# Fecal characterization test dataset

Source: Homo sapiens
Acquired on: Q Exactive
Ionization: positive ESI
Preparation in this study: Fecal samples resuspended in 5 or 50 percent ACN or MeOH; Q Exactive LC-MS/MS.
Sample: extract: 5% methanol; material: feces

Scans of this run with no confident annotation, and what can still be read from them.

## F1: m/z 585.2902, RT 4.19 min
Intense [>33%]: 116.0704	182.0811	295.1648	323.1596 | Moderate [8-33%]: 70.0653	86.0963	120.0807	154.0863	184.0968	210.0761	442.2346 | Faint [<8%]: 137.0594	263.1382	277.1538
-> C30H41N4O8+; most likely C30H40N4O8 as [M+H]+. No structure assigned.
Assigned peaks: 70.0653 C4H8N+ | 86.0963 C5H12N+ | 116.0704 C5H10NO2+ | 120.0807 C8H10N+ | 137.0594 C8H9O2+ | 154.0863 C8H12NO2+ | 182.0811 C9H12NO3+ | 184.0968 C9H14NO3+ | 210.0761 C10H12NO4+ | 263.1382 C14H19N2O3+ | 277.1538 C15H21N2O3+ | 295.1648 C15H23N2O4+ | 323.1596 C16H23N2O5+

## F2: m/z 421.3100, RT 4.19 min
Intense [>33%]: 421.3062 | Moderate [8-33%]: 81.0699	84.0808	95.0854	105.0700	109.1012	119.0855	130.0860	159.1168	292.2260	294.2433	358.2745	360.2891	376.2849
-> By mass alone: 159.1168 C12H15+, 130.0860 C6H12NO2+, 119.0855 C9H11+, 109.1012 C8H13+, 105.0700 C8H9+, 95.0854 C7H11+, 84.0808 C5H10N+, 81.0699 C6H9+. Possible markers: 84.0808 (lysine or pipecolate immonium).

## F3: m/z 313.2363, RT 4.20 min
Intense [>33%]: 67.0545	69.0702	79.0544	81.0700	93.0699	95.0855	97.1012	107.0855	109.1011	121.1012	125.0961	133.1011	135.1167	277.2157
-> A weak lead: FA 18:1;O3, C18H34O5, [M+H-H2O]+.
Assigned peaks: 67.0545 C5H7+ | 69.0702 C5H9+ | 79.0544 C6H7+ | 81.0700 C6H9+ | 93.0699 C7H9+ | 95.0855 C7H11+ | 97.1012 C7H13+ | 107.0855 C8H11+ | 109.1011 C8H13+ | 121.1012 C9H13+ (C9H20O4 lost) | 125.0961 C8H13O+ (C10H20O3 lost) | 133.1011 C10H13+ (C8H20O4 lost) | 135.1167 C10H15+ (C8H18O4 lost) | 277.2157 C18H29O2+ (2 H2O lost)

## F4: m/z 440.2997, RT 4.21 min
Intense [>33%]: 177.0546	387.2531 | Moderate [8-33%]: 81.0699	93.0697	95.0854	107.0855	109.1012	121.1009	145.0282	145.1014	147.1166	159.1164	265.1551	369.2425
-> C24H42NO6+; most likely C24H38O6 as [M+NH4]+. No structure assigned.
Assigned peaks: 81.0699 C6H9+ | 93.0697 C7H9+ | 95.0854 C7H11+ | 107.0855 C8H11+ | 109.1012 C8H13+ | 121.1009 C9H13+ | 145.0282 C9H5O2+ | 145.1014 C11H13+ | 147.1166 C11H15+ | 159.1164 C12H15+ | 177.0546 C10H9O3+ | 369.2425 C24H33O3+ (H9NO3 lost) | 387.2531 C24H35O4+ (2 H2O + NH3 lost)

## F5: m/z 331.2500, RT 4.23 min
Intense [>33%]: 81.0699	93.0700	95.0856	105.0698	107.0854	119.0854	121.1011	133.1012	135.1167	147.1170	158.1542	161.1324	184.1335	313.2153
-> By mass alone: 158.1542 C9H20NO+, 121.1011 C9H13+, 119.0854 C9H11+, 107.0854 C8H11+, 105.0698 C8H9+, 95.0856 C7H11+, 93.0700 C7H9+, 81.0699 C6H9+.

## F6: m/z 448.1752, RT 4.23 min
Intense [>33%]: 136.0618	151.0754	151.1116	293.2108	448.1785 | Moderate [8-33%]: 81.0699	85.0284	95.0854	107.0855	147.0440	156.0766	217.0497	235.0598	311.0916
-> Composition C26H26NO6+; not identified further. A better scan would help confirm this.
Assigned peaks: 81.0699 C6H9+ | 85.0284 C4H5O2+ | 95.0854 C7H11+ | 107.0855 C8H11+ | 147.0440 C9H7O2+ | 151.0754 C9H11O2+ | 151.1116 C10H15O+ | 217.0497 C12H9O4+ | 235.0598 C12H11O5+ | 311.0916 C18H15O5+ (C8H11NO lost) | 448.1785 precursor

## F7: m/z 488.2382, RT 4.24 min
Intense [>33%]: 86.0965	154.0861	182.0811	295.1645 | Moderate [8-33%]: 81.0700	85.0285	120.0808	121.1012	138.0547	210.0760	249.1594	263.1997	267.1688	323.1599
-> Best ion formula, uncertain: C25H34N3O7+.
Assigned peaks: 81.0700 C6H9+ | 85.0285 C4H5O2+ | 86.0965 C5H12N+ | 120.0808 C8H10N+ | 121.1012 C9H13+ | 138.0547 C7H8NO2+ | 154.0861 C8H12NO2+ | 182.0811 C9H12NO3+ | 210.0760 C10H12NO4+ | 249.1594 C14H21N2O2+ | 263.1997 C17H27O2+ | 295.1645 C15H23N2O4+ (C10H11NO3 lost) | 323.1599 C16H23N2O5+ (C9H11NO2 lost)

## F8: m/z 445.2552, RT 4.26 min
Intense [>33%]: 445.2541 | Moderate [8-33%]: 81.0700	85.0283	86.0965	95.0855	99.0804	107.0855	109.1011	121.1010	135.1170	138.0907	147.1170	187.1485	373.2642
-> By mass alone: 147.1170 C11H15+, 135.1170 C10H15+, 121.1010 C9H13+, 109.1011 C8H13+, 107.0855 C8H11+, 99.0804 C6H11O+, 95.0855 C7H11+, 86.0965 C5H12N+, 85.0283 C4H5O2+, 81.0700 C6H9+. Possible markers: 86.0965 (leucine or isoleucine immonium).

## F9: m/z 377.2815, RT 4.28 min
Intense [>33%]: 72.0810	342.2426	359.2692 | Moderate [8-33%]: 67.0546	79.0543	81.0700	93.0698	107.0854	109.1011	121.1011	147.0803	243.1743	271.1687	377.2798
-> By mass alone: 121.1011 C9H13+, 109.1011 C8H13+, 107.0854 C8H11+, 93.0698 C7H9+, 81.0700 C6H9+, 79.0543 C6H7+, 72.0810 C4H10N+, 67.0546 C5H7+.

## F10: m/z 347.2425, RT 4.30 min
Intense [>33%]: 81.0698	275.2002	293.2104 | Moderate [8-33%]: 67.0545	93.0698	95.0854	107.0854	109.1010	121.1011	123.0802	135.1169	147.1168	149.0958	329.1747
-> C18H35O6+; most likely C18H34O6 as [M+H]+. No structure assigned. Class: Fatty Acyls.
Assigned peaks: 67.0545 C5H7+ | 81.0698 C6H9+ | 93.0698 C7H9+ | 95.0854 C7H11+ | 107.0854 C8H11+ | 109.1010 C8H13+ | 121.1011 C9H13+ | 123.0802 C8H11O+ | 135.1169 C10H15+ | 147.1168 C11H15+ | 149.0958 C10H13O+ (C8H22O5 lost) | 275.2002 C18H27O2+ (H8O4 lost) | 293.2104 C18H29O3+ (3 H2O lost)
Ranked candidates for C18H34O6 [M+H]+: 0.30 Phloionic acid, O=C(O)CCCCCCCC(O)C(O)CCCCCCCC(=O)O | 0.70 other

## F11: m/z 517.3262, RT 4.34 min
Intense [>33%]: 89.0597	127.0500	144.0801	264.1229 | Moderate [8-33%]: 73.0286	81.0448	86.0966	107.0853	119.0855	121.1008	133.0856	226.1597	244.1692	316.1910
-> Ranked ion formulas (unconfirmed): C29H45N2O6+ (score 0.72, explains 97%). If C29H45N2O6+: fragments: 316.1910 C19H26NO3+, 264.1229 C14H18NO4+, 244.1692 C16H22NO+, 226.1597 C16H20N+, 144.0801 C10H10N+, 127.0500 C5H7N2O2+, 121.1008 C9H13+, 119.0855 C9H11+, 107.0853 C8H11+, 86.0966 C5H12N+, 81.0448 C4H5N2+, 73.0286 C3H5O2+.

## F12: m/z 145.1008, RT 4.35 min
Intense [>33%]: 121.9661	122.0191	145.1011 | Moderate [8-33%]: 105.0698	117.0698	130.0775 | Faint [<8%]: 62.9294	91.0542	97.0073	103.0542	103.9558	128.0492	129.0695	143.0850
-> Composition C11H13+; not identified further. A better scan would help confirm this.

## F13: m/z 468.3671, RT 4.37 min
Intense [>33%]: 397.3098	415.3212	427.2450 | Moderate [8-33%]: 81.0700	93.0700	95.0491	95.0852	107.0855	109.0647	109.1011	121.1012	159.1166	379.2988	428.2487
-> C27H50NO5+; most likely C27H46O5 as [M+NH4]+. No structure assigned. Class: Steroids and steroid derivatives.
Assigned peaks: 81.0700 C6H9+ | 93.0700 C7H9+ | 95.0491 C6H7O+ | 95.0852 C7H11+ | 107.0855 C8H11+ | 109.0647 C7H9O+ | 109.1011 C8H13+ | 121.1012 C9H13+ | 159.1166 C12H15+ | 379.2988 C27H39O+ (H11NO4 lost) | 397.3098 C27H41O2+ (H9NO3 lost) | 415.3212 C27H43O3+ (2 H2O + NH3 lost)

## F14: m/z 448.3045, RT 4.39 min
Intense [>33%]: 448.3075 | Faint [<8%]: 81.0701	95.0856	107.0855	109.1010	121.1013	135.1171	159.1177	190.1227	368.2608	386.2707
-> Composition C26H42NO5+; not identified further.
Assigned peaks: 81.0701 C6H9+ | 95.0856 C7H11+ | 107.0855 C8H11+ | 109.1010 C8H13+ | 121.1013 C9H13+ | 135.1171 C10H15+ | 159.1177 C12H15+ | 190.1227 C12H16NO+ | 448.3075 precursor

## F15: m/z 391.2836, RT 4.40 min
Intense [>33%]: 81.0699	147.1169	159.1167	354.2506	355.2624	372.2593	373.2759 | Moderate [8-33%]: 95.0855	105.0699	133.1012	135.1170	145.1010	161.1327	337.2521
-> C24H39O4+; most likely C24H38O4 as [M+H]+. No structure assigned. Class: Steroids and steroid derivatives.
Assigned peaks: 81.0699 C6H9+ | 95.0855 C7H11+ | 105.0699 C8H9+ | 133.1012 C10H13+ | 135.1170 C10H15+ | 145.1010 C11H13+ | 147.1169 C11H15+ | 159.1167 C12H15+ | 161.1327 C12H17+ | 337.2521 C24H33O+ (3 H2O lost) | 355.2624 C24H35O2+ (2 H2O lost)
Ranked candidates for C24H38O4 [M+H]+: 0.09 CC(CCC(=O)O)C1CCC2C3CC(=O)C4CC(O)CCC4(C)C3CCC12C | 0.05 3beta,7beta-Dihydroxychol-5-en-24-oic Acid, CC(CCC(=O)O)C1CCC2C3C(O)C=C4CC(O)CCC4(C)C3CCC12C | 0.86 other

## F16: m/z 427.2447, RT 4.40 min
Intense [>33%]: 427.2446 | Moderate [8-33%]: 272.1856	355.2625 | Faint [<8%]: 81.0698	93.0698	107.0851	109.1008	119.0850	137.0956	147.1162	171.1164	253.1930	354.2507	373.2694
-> By mass alone: 171.1164 C13H15+, 147.1162 C11H15+, 137.0956 C9H13O+, 119.0850 C9H11+, 109.1008 C8H13+, 107.0851 C8H11+, 93.0698 C7H9+, 81.0698 C6H9+.

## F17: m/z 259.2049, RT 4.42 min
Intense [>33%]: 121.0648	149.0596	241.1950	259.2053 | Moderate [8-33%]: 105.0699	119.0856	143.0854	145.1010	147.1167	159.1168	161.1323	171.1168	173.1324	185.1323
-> Composition C18H27O+; not identified further.
Assigned peaks: 105.0699 C8H9+ (C10H18O lost) | 119.0856 C9H11+ (C9H16O lost) | 121.0648 C8H9O+ (C10H18 lost) | 143.0854 C11H11+ (C7H16O lost) | 145.1010 C11H13+ (C7H14O lost) | 147.1167 C11H15+ (C7H12O lost) | 159.1168 C12H15+ (C6H12O lost) | 161.1323 C12H17+ (C6H10O lost) | 171.1168 C13H15+ (C5H12O lost) | 173.1324 C13H17+ (C5H10O lost) | 185.1323 C14H17+ (C4H10O lost) | 241.1950 C18H25+ (H2O lost) | 259.2053 precursor

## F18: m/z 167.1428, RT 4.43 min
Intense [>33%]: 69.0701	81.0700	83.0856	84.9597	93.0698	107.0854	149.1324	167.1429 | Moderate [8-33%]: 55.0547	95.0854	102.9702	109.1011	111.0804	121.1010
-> Composition C11H19O+; not identified further.
Assigned peaks: 55.0547 C4H7+ (C7H12O lost) | 69.0701 C5H9+ (C6H10O lost) | 81.0700 C6H9+ (C5H10O lost) | 83.0856 C6H11+ (C5H8O lost) | 93.0698 C7H9+ (C4H10O lost) | 95.0854 C7H11+ (C4H8O lost) | 107.0854 C8H11+ (C3H8O lost) | 109.1011 C8H13+ (C3H6O lost) | 111.0804 C7H11O+ (C4H8 lost) | 121.1010 C9H13+ (C2H6O lost) | 149.1324 C11H17+ (H2O lost) | 167.1429 precursor

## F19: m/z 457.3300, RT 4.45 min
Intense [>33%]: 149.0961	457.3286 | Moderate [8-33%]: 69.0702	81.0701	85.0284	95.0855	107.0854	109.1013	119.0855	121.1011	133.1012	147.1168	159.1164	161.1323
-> Composition C29H45O4+; not identified further. A better scan would help confirm this.
Assigned peaks: 69.0702 C5H9+ | 81.0701 C6H9+ | 85.0284 C4H5O2+ | 95.0855 C7H11+ | 107.0854 C8H11+ | 109.1013 C8H13+ | 119.0855 C9H11+ | 121.1011 C9H13+ | 133.1012 C10H13+ | 147.1168 C11H15+ | 149.0961 C10H13O+ | 159.1164 C12H15+ | 161.1323 C12H17+ | 457.3286 precursor

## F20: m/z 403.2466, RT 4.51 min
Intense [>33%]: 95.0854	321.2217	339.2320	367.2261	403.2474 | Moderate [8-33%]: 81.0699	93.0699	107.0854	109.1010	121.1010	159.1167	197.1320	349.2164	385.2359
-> [M+H]+ of C24H34O5; probably Dehydrocholic acid, CC(CCC(=O)O)C1CCC2C3C(=O)CC4CC(=O)CCC4(C)C3CC(=O)C12C or a near isomer. Class: Steroids and steroid derivatives.
Assigned peaks: 81.0699 C6H9+ | 93.0699 C7H9+ | 95.0854 C7H11+ | 107.0854 C8H11+ | 109.1010 C8H13+ | 121.1010 C9H13+ | 159.1167 C12H15+ | 197.1320 C15H17+ | 321.2217 C23H29O+ (CH6O4 lost) | 339.2320 C23H31O2+ (CH2O2 + H2O lost) | 349.2164 C24H29O2+ (3 H2O lost) | 367.2261 C24H31O3+ (2 H2O lost) | 385.2359 C24H33O4+ (H2O lost) | 403.2474 precursor
Ranked candidates for C24H34O5 [M+H]+: 0.14 Dehydrocholic acid, CC(CCC(=O)O)C1CCC2C3C(=O)CC4CC(=O)CCC4(C)C3CC(=O)C12C | 0.06 CC(CCC(=O)O)C1CCC2C3CC(=O)C4CC(=O)CCC4(C)C3CC(=O)C12C | 0.05 CC12C(=O)CC3C(C(=O)CC4(C)CC(=O)CCC34C)C1CCC2CCCC(=O)O | 0.04 3,12,15-Trioxo-5beta-cholan-24-oic Acid, CC(CCC(=O)O)C1CC(=O)C2C3CCC4CC(=O)CCC4(C)C3CC(=O)C12C | 0.71 other

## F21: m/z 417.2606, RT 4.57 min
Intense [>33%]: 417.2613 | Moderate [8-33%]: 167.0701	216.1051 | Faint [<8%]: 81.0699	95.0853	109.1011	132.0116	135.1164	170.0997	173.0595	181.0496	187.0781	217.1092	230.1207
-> Best ion formula, uncertain: C23H38NaO5+.
Assigned peaks: 81.0699 C6H9+ | 95.0853 C7H11+ | 109.1011 C8H13+ | 135.1164 C10H15+ | 167.0701 C9H11O3+ | 173.0595 C11H9O2+ | 181.0496 C9H9O4+ | 417.2613 precursor

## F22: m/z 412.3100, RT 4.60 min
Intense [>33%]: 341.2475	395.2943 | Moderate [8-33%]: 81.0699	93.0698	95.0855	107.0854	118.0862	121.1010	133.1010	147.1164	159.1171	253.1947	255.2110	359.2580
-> By mass alone: 159.1171 C12H15+, 147.1164 C11H15+, 133.1010 C10H13+, 121.1010 C9H13+, 118.0862 C5H12NO2+, 107.0854 C8H11+, 95.0855 C7H11+, 93.0698 C7H9+, 81.0699 C6H9+.

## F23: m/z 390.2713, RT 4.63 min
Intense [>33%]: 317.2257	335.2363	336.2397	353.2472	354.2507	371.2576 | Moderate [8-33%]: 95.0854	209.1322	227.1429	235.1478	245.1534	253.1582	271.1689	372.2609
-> Composition C24H37O4+; not identified further. Class: Steroids and steroid derivatives. What was isolated is the M+1 isotope of that ion.

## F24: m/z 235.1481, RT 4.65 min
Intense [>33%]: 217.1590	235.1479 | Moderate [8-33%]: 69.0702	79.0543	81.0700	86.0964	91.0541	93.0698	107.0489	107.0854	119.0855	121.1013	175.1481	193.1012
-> Mass differences fit C3H6 to 193.1012. By mass alone: 91.0541 C7H7+, 86.0964 C5H12N+, 79.0543 C6H7+, 69.0702 C5H9+. Possible markers: 91.0541 (benzyl or tropylium), 86.0964 (leucine or isoleucine immonium).

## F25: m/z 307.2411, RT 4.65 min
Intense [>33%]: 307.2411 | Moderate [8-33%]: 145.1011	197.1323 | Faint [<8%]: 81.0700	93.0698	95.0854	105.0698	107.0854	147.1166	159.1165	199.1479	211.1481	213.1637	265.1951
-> Best ion formula, uncertain: C23H31+. This ion alone may not settle the call.
Assigned peaks: 81.0700 C6H9+ | 93.0698 C7H9+ | 95.0854 C7H11+ | 105.0698 C8H9+ | 107.0854 C8H11+ | 145.1011 C11H13+ (C12H18 lost) | 147.1166 C11H15+ (C12H16 lost) | 159.1165 C12H15+ (C11H16 lost) | 197.1323 C15H17+ (C8H14 lost) | 199.1479 C15H19+ (C8H12 lost) | 211.1481 C16H19+ (C7H12 lost) | 213.1637 C16H21+ (C7H10 lost) | 265.1951 C20H25+ (C3H6 lost) | 307.2411 precursor

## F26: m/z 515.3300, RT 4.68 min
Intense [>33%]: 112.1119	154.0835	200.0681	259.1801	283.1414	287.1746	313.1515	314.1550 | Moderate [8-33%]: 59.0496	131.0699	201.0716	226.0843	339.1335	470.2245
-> By mass alone: 131.0699 C6H11O3+, 112.1119 C7H14N+, 59.0496 C3H7O+.

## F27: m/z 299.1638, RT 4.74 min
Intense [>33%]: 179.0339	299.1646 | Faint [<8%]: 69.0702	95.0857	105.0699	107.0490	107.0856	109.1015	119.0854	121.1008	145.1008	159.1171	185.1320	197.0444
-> Best ion formula, uncertain: C19H23O3+.
Assigned peaks: 69.0702 C5H9+ | 95.0857 C7H11+ | 105.0699 C8H9+ (C11H14O3 lost) | 107.0490 C7H7O+ (C12H16O2 lost) | 107.0856 C8H11+ (C11H12O3 lost) | 109.1015 C8H13+ (C11H10O3 lost) | 119.0854 C9H11+ (C10H12O3 lost) | 121.1008 C9H13+ (C10H10O3 lost) | 145.1008 C11H13+ (C8H10O3 lost) | 159.1171 C12H15+ (C7H8O3 lost) | 185.1320 C14H17+ (C5H6O3 lost) | 299.1646 precursor

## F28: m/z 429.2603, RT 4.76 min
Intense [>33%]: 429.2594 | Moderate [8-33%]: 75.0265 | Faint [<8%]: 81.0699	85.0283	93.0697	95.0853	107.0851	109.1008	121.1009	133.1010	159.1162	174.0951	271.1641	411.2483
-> By mass alone: 159.1162 C12H15+, 133.1010 C10H13+, 121.1009 C9H13+, 109.1008 C8H13+, 107.0851 C8H11+, 95.0853 C7H11+, 93.0697 C7H9+, 85.0283 C4H5O2+, 81.0699 C6H9+.

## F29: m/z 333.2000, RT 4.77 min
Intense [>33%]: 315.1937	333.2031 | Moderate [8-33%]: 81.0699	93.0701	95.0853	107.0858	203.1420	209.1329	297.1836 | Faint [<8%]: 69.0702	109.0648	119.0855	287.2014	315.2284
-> By mass alone: 119.0855 C9H11+, 109.0648 C7H9O+, 107.0858 C8H11+, 95.0853 C7H11+, 93.0701 C7H9+, 81.0699 C6H9+, 69.0702 C5H9+.
